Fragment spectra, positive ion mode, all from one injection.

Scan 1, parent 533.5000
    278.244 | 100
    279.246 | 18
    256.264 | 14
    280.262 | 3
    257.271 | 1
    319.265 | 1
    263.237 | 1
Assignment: Tentative composition C32H66N2NaO2+. This ion alone may not settle the call. Eluted at 7.2 min.
Peak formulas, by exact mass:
256.264 C16H34NO+
278.244 C16H33NNaO+

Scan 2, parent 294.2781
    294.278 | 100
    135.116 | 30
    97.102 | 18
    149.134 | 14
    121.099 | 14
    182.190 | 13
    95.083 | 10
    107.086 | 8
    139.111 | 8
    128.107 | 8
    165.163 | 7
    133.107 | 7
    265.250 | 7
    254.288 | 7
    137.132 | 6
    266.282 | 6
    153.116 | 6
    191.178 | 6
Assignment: Tentative composition C19H36NO+. Eluted at 7.7 min.
Candidates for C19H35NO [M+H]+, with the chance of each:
hydroxy perhexiline, OC1CCC(C(CC2CCCCN2)C2CCCCC2)CC1: 0.13
other: 0.87
Peak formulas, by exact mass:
97.102 C7H13+ (loss of C12H23NO)
107.086 C8H11+ (loss of C11H25NO)
128.107 C7H14NO+ (loss of C12H22)
135.116 C10H15+ (loss of C9H21NO)
137.132 C10H17+ (loss of C9H19NO)
139.111 C9H15O+ (loss of C10H21N)
149.134 C11H17+ (loss of C8H19NO)
165.163 C12H21+ (loss of C7H15NO)
182.190 C12H24N+ (loss of C7H12O)
191.178 C14H23+ (loss of C5H13NO)
294.278 C19H36NO+ (precursor)

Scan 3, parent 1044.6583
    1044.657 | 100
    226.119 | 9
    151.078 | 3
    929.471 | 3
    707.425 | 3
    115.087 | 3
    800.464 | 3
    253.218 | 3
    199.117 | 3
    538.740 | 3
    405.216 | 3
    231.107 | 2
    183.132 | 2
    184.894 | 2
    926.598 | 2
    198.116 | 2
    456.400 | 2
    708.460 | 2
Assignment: [M+Na]+ of C52H91N7O13; probably Surfactin B, CC(C)CCCCCCCCC1CC(=O)NC(CCC(=O)O)C(=O)NC(CC(C)C)C(=O)NC(CC(C)C)C(=O)NC(C(C)C)C(=O)NC(CC(=O)O)C(=O)NC(CC(C)C)C(=O)NC(CC(C)C)C(=O)O1 or a near isomer. This ion alone may not settle the call. Eluted at 7.8 min.
Peak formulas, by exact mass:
115.087 C5H11N2O+
253.218 C16H29O2+
1044.657 C52H91N7NaO13+ (precursor)

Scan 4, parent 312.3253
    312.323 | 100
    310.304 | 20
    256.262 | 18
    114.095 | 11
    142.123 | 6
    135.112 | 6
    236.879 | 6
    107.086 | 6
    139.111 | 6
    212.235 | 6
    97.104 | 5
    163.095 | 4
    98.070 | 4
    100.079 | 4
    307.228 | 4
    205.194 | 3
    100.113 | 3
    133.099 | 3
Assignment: Mass differences fit C4H8 to 256.262. Fragments with one fitting formula: 107.086 C8H11+, 100.113 C6H14N+. No formula scored well. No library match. Eluted at 8.0 min.

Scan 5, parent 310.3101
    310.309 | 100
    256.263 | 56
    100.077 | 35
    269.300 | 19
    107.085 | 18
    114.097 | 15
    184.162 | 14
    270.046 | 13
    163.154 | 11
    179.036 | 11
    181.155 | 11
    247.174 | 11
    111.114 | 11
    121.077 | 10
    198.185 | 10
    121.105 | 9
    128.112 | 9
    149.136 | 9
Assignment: Tentative composition C20H40NO+. Eluted at 8.0 min.

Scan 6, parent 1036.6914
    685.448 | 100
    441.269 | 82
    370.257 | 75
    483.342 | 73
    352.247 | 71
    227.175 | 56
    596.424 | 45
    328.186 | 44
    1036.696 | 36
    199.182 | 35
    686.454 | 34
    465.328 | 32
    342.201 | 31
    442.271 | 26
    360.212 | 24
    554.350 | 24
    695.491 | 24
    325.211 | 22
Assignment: C53H94N7O13+; most likely C53H93N7O13 as [M+H]+. No structure assigned. Eluted at 8.1 min.
Candidates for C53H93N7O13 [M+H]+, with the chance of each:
Surfactin C, CC(C)CCCCCCCCCC1CC(O)=NC(CCC(=O)O)C(O)=NC(CC(C)C)C(O)=NC(CC(C)C)C(O)=NC(C(C)C)C(O)=NC(CC(=O)O)C(O)=NC(CC(C)C)C(O)=NC(CC(C)C)C(=O)O1: 0.11
CCCCCCCCCCCCC1CC(=O)NC(CCC(=O)O)C(=O)NC(CC(C)C)C(=O)NC(CC(C)C)C(=O)NC(C(C)C)C(=O)NC(CC(=O)O)C(=O)NC(CC(C)C)C(=O)NC(CC(C)C)C(=O)O1: 0.11
CCC(C)CCCCCCCCC1CC(O)=NC(CCC(=O)O)C(O)=NC(CC(C)C)C(O)=NC(CC(C)C)C(O)=NC(C(C)C)C(O)=NC(CC(=O)O)C(O)=NC(CC(C)C)C(O)=NC(CC(C)C)C(=O)O1: 0.06
CC(C)CCCCCCCCCCC1OC(=O)C(CC(C)C)NC(=O)C(CC(C)C)NC(=O)C(CC(=O)O)NC(=O)C(C(C)C)NC(=O)C(CC(C)C)NC(=O)C(CC(C)C)NC(=O)C(CCC(=O)O)NC1=O: 0.04
other: 0.68
Peak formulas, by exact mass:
199.182 C11H23N2O+
227.175 C12H23N2O2+
1036.696 C53H94N7O13+ (precursor)

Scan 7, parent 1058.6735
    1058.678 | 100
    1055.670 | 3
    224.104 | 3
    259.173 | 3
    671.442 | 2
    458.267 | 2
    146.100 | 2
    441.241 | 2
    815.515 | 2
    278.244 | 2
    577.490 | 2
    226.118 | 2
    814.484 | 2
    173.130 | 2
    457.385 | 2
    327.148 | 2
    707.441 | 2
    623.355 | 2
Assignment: Tentative composition C53H93N7NaO13+. This scan alone may not settle the call. Eluted at 8.1 min.
Candidates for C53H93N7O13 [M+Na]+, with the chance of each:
Surfactin C, CC(C)CCCCCCCCCC1CC(O)=NC(CCC(=O)O)C(O)=NC(CC(C)C)C(O)=NC(CC(C)C)C(O)=NC(C(C)C)C(O)=NC(CC(=O)O)C(O)=NC(CC(C)C)C(O)=NC(CC(C)C)C(=O)O1: 0.21
other: 0.79
Peak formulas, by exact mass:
278.244 C13H32N3O3+
1058.678 C53H93N7NaO13+ (precursor)

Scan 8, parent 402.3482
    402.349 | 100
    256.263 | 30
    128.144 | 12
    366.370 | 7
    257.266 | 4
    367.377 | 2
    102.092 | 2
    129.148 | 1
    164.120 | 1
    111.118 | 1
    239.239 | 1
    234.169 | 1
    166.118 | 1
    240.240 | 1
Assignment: Fragments with one fitting formula: 128.144 C8H18N+. Candidate ion formulas, none certain: C25H44N3O+ (score 0.43, explains 58%). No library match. Eluted at 8.6 min.

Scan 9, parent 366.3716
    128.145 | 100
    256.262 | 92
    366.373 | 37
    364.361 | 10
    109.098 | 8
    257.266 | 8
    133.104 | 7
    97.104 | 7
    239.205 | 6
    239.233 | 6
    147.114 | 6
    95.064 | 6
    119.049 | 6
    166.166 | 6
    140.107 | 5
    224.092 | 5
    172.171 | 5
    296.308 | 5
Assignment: Tentative composition C24H48NO+. This scan alone may not settle the call. Eluted at 8.6 min.

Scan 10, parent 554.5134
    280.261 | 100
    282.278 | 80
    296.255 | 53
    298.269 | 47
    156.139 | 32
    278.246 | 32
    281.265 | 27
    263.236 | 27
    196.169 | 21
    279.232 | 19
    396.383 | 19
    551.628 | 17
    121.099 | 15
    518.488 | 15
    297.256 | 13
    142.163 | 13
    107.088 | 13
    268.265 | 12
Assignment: Tentative composition C34H68NO4+. Eluted at 8.6 min.

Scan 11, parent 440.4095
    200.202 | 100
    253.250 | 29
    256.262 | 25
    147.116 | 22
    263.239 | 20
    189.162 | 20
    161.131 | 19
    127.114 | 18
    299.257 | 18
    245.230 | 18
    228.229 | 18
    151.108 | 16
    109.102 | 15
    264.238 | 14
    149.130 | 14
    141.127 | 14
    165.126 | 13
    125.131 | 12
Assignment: Tentative composition C27H54NO3+. This scan alone may not settle the call. Eluted at 8.7 min.

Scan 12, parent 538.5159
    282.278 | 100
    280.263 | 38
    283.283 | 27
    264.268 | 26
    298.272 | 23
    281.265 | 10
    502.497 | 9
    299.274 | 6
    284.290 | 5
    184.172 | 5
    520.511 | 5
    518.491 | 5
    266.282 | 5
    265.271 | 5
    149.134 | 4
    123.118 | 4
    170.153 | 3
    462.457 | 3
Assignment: A weak lead: Cer 34:1;O2, C34H67NO3, [M+H]+. Eluted at 8.7 min.
Peak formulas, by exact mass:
149.134 C11H17+
184.172 C11H22NO+
264.268 C18H34N+
280.263 C18H34NO+
282.278 C18H36NO+
298.272 C18H36NO2+
502.497 C34H64NO+ (loss of 2 H2O)
520.511 C34H66NO2+ (loss of H2O)

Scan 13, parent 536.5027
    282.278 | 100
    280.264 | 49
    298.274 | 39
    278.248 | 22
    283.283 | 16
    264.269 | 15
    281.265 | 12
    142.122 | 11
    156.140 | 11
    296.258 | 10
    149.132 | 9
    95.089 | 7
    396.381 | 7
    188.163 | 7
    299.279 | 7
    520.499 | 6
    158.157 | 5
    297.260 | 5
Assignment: C34H66NO3+; most likely C34H65NO3 as [M+H]+. No structure assigned. Eluted at 8.8 min.
Peak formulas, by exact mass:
142.122 C8H16NO+
149.132 C11H17+
188.163 C10H22NO2+
264.269 C18H34N+
278.248 C18H32NO+
280.264 C18H34NO+
282.278 C18H36NO+
296.258 C18H34NO2+
298.274 C18H36NO2+
396.381 C25H50NO2+ (loss of C9H16O)

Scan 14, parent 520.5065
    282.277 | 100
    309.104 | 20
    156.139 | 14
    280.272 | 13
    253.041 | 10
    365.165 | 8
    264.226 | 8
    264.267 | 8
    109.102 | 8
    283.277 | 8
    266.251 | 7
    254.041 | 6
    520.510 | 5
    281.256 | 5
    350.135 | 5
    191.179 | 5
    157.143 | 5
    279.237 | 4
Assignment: Tentative composition C34H66NO2+. Eluted at 8.9 min.
Peak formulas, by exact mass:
109.102 C8H13+
156.139 C9H18NO+
191.179 C14H23+
264.267 C18H34N+
266.251 C17H32NO+
282.277 C18H36NO+
520.510 C34H66NO2+ (precursor)

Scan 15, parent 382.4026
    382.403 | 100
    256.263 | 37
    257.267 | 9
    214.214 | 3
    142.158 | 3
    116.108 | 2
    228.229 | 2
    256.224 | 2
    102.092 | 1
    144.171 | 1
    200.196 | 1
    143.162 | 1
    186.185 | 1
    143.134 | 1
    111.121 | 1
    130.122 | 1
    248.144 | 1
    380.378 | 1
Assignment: C25H52NO+; most likely C25H51NO as [M+H]+. No structure assigned. Likely class: Fatty Acyls. Eluted at 9.1 min.
Candidates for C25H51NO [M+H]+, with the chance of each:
N-nonylhexadecanamide, CCCCCCCCCCCCCCCC(=O)NCCCCCCCCC: 0.24
N-(7-methyloctyl)hexadecanamide, CCCCCCCCCCCCCCCC(=O)NCCCCCCC(C)C: 0.15
other: 0.61
Peak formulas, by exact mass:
116.108 C6H14NO+
142.158 C9H20N+
256.263 C16H34NO+ (loss of C9H18)
382.403 C25H52NO+ (precursor)

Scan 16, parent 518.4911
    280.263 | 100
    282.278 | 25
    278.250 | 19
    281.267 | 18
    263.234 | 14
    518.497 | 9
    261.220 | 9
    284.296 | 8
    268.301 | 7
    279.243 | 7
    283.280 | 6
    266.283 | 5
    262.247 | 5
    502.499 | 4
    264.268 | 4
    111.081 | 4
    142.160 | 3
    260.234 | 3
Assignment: Tentative composition C34H64NO2+. This scan alone may not settle the call. Eluted at 9.1 min.
Peak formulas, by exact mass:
261.220 C18H29O+
266.283 C18H36N+
268.301 C18H38N+
278.250 C18H32NO+
280.263 C18H34NO+
282.278 C18H36NO+
284.296 C18H38NO+
518.497 C34H64NO2+ (precursor)

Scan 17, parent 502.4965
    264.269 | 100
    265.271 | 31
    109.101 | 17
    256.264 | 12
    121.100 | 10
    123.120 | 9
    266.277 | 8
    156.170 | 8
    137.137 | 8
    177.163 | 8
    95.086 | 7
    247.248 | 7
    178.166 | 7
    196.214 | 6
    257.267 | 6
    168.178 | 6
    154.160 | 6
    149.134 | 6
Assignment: Fragments with one fitting formula: 154.160 C10H20N+, 149.134 C11H17+, 95.086 C7H11+. No formula scored well. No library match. Eluted at 9.2 min.

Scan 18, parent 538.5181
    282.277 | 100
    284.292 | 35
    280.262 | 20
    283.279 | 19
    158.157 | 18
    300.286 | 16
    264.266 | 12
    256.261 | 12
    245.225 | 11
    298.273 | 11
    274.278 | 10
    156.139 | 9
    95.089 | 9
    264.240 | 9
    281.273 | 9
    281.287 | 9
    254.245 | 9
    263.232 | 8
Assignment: A weak lead: Cer 34:1;O2, C34H67NO3, [M+H]+. Eluted at 9.3 min.
Peak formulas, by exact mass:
156.139 C9H18NO+
245.225 C18H29+
280.262 C18H34NO+
282.277 C18H36NO+
298.273 C18H36NO2+

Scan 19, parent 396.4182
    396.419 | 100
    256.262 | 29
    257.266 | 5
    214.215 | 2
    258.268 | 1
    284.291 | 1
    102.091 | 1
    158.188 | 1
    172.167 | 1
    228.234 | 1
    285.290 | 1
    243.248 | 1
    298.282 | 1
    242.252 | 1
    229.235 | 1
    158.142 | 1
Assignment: C26H54NO+; most likely C26H53NO as [M+H]+. No structure assigned. This scan alone may not settle the call. Eluted at 9.4 min.
Candidates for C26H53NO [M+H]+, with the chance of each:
N-tetradecyldodecanamide, CCCCCCCCCCCCCCNC(=O)CCCCCCCCCCC: 0.31
N-decylhexadecanamide, CCCCCCCCCCCCCCCC(=O)NCCCCCCCCCC: 0.09
N-dodecyltetradecanamide, CCCCCCCCCCCCCC(=O)NCCCCCCCCCCCC: 0.08
other: 0.52
Peak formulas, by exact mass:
214.215 C13H28NO+ (loss of C13H26)
256.262 C16H34NO+ (loss of C10H20)
396.419 C26H54NO+ (precursor)

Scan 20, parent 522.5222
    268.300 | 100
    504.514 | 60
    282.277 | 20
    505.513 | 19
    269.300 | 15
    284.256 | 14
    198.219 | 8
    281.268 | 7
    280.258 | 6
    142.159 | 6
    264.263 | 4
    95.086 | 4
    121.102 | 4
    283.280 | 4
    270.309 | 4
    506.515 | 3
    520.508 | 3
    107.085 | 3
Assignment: Tentative composition C34H68NO2+. Eluted at 9.4 min.
Peak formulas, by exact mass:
95.086 C7H11+
142.159 C9H20N+
268.300 C18H38N+
504.514 C34H66NO+ (loss of H2O)

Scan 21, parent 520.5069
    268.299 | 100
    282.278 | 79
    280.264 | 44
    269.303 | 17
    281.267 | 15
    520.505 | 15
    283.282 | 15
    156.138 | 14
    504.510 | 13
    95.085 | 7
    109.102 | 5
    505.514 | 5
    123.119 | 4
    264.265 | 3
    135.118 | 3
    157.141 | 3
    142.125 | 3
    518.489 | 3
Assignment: A weak lead: Cer 34:1;O2, C34H67NO3, [M+H-H2O]+. Eluted at 9.4 min.
Peak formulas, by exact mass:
95.085 C7H11+
109.102 C8H13+
156.138 C9H18NO+
268.299 C18H38N+
280.264 C18H34NO+
282.278 C18H36NO+
520.505 C34H66NO2+ (precursor)

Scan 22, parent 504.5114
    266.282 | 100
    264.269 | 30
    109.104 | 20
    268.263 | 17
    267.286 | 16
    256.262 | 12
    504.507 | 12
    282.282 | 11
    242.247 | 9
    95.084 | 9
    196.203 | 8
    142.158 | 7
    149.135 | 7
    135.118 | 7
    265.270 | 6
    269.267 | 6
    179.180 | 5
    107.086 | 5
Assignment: Ion formula C34H66NO+; adduct and structure open. This scan alone may not settle the call. Eluted at 9.4 min.

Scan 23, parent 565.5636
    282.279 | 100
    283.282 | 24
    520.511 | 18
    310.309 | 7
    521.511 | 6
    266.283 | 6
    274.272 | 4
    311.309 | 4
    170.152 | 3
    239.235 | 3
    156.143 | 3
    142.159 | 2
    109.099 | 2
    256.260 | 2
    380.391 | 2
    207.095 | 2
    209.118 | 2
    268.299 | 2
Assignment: Tentative composition C36H73N2O2+. This scan alone may not settle the call. Eluted at 9.6 min.
Peak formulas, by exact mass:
266.283 C18H36N+
282.279 C18H36NO+
310.309 C20H40NO+
520.511 C34H66NO2+ (loss of C2H7N)

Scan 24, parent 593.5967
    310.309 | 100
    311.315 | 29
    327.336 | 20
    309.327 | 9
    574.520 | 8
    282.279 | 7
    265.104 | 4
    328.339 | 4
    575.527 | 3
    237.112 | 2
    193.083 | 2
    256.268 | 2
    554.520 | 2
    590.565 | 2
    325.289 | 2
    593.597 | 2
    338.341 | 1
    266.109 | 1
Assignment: [M+H]+ of C38H76N2O2; probably CCCCCCCCCCCCCCCCCC(=O)NCCNC(=O)CCCCCCCCCCCCCCCCC or a near isomer. Likely class: Fatty Acyls. Eluted at 9.6 min.
Candidates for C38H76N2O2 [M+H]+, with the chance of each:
CCCCCCCCCCCCCCCCCC(=O)NCCNC(=O)CCCCCCCCCCCCCCCCC: 0.72
other: 0.28
Peak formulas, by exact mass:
282.279 C18H36NO+
309.327 C20H41N2+
310.309 C20H40NO+
327.336 C20H43N2O+
593.597 C38H77N2O2+ (precursor)

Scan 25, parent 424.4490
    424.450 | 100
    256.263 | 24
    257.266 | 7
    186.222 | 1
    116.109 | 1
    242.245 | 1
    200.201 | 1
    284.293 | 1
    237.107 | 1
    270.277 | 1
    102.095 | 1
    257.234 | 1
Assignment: C28H58NO+; most likely C28H57NO as [M+H]+. No structure assigned. Eluted at 9.9 min.
Candidates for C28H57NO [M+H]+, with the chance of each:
N-dodecylhexadecanamide, CCCCCCCCCCCCCCCC(=O)NCCCCCCCCCCCC: 0.46
other: 0.54
Peak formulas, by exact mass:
116.109 C6H14NO+
186.222 C12H28N+
256.263 C16H34NO+ (loss of C12H24)
424.450 C28H58NO+ (precursor)

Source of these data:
Sample origin: Bacillus subtilis
MS platform: maXis
Sample: run type: standard; material: fengycin; strain: EA-CB0015
Data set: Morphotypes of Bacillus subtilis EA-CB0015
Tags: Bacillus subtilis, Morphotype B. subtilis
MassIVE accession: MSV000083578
